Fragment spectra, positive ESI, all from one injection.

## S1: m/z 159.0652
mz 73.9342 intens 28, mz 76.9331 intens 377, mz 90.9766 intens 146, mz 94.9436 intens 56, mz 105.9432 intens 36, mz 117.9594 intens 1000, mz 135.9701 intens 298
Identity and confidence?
Likely inorganic or metal-containing ion. RT 7.3 min.

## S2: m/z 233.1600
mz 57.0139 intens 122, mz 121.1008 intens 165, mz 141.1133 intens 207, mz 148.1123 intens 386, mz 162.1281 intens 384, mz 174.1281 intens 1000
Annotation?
Small ions: 141.1133 C6H13N4+. RT 7.3 min.

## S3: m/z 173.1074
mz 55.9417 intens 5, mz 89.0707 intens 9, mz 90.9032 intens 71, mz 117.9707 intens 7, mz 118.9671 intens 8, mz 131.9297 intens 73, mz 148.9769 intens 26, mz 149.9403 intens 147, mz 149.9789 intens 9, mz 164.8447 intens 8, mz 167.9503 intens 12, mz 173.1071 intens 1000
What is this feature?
Likely inorganic or metal-containing ion. RT 7.4 min.

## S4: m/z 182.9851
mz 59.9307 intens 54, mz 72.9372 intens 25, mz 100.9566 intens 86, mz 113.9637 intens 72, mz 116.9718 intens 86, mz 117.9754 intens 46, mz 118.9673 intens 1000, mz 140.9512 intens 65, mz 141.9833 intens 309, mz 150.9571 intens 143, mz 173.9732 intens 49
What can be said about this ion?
Likely inorganic or metal-containing ion. RT 7.4 min.

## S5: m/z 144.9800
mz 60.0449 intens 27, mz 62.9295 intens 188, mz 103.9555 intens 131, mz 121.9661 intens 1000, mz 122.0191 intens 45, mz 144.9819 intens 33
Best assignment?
Likely inorganic or metal-containing ion. A better scan would help confirm this. RT 7.4 min.

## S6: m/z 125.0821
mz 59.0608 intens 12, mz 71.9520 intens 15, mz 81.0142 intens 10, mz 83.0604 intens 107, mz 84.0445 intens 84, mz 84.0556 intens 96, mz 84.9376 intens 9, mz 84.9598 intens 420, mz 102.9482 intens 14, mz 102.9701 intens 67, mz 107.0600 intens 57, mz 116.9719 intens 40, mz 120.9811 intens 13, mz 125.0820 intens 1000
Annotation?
Ion C5H9N4+, likely [M+H]+ of C5H8N4; structure open. RT 7.4 min.

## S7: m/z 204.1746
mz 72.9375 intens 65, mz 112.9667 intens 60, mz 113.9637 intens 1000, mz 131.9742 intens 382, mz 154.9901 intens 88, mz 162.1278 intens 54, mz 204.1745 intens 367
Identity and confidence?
Best ion formula, uncertain: C14H22N+. This ion alone may not settle the call. Some main peaks are unassigned, so the spectrum may be mixed. RT 7.4 min.

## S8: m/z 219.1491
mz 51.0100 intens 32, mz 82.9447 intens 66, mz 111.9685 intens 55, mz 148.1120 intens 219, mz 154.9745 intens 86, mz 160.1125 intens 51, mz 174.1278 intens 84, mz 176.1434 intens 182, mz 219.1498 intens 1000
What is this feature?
Ion C13H19N2O+, likely [M+H]+ of C13H18N2O; structure open. RT 7.4 min.
Peaks:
- 51.0100 C3HN+•
- 148.1120 C10H14N+ (C3H5NO lost)
- 160.1125 C11H14N+ (C2H5NO lost)
- 174.1278 C12H16N+ (CH3NO lost)
- 176.1434 C12H18N+ (HNCO lost)
- 219.1498 C13H19N2O+ (precursor)

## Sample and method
Species: Rattus
MS platform: Q Exactive
Preparation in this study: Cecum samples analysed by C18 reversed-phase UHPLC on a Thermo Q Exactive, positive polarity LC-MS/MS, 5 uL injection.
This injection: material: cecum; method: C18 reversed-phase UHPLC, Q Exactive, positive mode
Data set: SEED - Rat Cecum
